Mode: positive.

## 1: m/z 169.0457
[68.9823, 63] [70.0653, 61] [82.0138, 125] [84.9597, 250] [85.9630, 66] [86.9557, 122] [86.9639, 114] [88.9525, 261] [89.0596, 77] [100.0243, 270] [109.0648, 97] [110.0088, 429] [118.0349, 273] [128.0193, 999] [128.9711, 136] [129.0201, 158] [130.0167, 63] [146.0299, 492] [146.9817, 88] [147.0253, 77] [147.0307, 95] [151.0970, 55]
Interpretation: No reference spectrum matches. No formula scored well. Low-mass fragments fit 89.0596 C4H9O2+. tR 9.3 min.

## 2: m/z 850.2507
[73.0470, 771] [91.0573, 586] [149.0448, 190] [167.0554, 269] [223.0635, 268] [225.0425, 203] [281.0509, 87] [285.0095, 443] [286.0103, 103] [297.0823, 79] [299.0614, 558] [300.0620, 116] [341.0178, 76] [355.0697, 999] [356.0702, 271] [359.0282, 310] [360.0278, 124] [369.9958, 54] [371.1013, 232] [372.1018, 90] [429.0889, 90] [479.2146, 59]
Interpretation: Likely siloxane background ion. Confidence 0.95. tR 8.1 min.

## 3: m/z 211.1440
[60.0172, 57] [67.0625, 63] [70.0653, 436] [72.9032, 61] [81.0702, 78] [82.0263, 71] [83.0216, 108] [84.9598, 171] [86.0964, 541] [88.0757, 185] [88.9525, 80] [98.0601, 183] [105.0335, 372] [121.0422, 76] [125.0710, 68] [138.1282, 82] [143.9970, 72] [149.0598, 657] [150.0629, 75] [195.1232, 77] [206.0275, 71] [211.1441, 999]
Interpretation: The ion is C11H19N2O2+. Likely class: Carboxylic acids and derivatives. Confidence 1.00. tR 9.6 min.
Annotated peaks: 211.1441: precursor | 138.1282: C9H16N+ (loss of C2H3NO2) | 125.0710: C6H9N2O+ (loss of C5H10O) | 105.0335: C7H5O+ | 98.0601: C5H8NO+ | 88.0757: C4H10NO+ | 86.0964: C5H12N+ | 81.0702: C6H9+ | 70.0653: C4H8N+

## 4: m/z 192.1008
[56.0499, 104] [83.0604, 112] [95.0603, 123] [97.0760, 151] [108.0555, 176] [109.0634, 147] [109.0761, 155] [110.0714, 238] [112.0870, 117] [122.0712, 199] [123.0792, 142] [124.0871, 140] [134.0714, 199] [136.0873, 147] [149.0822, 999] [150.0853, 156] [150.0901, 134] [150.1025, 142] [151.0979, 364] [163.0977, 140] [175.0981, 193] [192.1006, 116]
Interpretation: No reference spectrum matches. No formula scored well. Losses from the precursor: C2H2O to 150.0901. Low-mass fragments fit 163.0977 C8H11N4+, 151.0979 C7H11N4+, 150.1025 C8H12N3+, 149.0822 C7H9N4+, 136.0873 C7H10N3+, 134.0714 C7H8N3+, 124.0871 C6H10N3+, 122.0712 C6H8N3+, 112.0870 C5H10N3+, 97.0760 C5H9N2+, 83.0604 C4H7N2+, 56.0499 C3H6N+. tR 8.0 min.

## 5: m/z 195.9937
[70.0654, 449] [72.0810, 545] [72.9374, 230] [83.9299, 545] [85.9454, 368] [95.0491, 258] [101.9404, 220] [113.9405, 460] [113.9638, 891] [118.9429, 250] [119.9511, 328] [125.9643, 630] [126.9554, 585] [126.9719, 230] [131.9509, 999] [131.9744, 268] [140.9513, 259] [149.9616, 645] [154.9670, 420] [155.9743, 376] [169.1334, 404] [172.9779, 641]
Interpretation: Likely inorganic or metal-containing ion. Confidence 0.80. tR 9.4 min.

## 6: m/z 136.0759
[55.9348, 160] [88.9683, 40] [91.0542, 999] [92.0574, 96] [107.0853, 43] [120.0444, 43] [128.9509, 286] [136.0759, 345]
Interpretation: Ion formula probably C8H10NO+. This spectrum alone may not be enough to confirm it. Confidence 0.84. tR 9.2 min.
Annotated peaks: 136.0759: precursor | 120.0444: C7H6NO+ (loss of CH4) | 91.0542: C7H7+ (loss of CH3NO)

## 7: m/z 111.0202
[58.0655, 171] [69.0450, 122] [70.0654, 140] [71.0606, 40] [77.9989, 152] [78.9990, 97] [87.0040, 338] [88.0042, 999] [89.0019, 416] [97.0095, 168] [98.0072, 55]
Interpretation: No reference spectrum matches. No formula scored well. tR 8.3 min.

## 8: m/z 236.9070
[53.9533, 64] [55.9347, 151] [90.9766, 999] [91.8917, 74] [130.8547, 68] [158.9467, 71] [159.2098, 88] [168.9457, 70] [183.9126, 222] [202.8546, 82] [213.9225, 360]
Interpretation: Likely inorganic or metal-containing ion. Confidence 0.80. tR 9.9 min.

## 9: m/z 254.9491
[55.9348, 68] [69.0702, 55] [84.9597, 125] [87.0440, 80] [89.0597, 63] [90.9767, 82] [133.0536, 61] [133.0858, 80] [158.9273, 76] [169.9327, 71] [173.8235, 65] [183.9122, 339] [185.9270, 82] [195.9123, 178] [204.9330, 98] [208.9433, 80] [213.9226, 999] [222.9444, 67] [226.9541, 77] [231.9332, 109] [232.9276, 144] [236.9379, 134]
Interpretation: Likely inorganic or metal-containing ion. Confidence 0.80. tR 8.8 min.

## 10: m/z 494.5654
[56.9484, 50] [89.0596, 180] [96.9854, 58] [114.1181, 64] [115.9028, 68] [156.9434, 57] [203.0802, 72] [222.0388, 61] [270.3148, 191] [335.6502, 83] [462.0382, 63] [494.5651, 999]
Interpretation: The ion is C34H72N+. tR 8.2 min.

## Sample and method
Acquired on: Q Exactive
This injection: run type: blank
Data set: Mice GI lumen contents
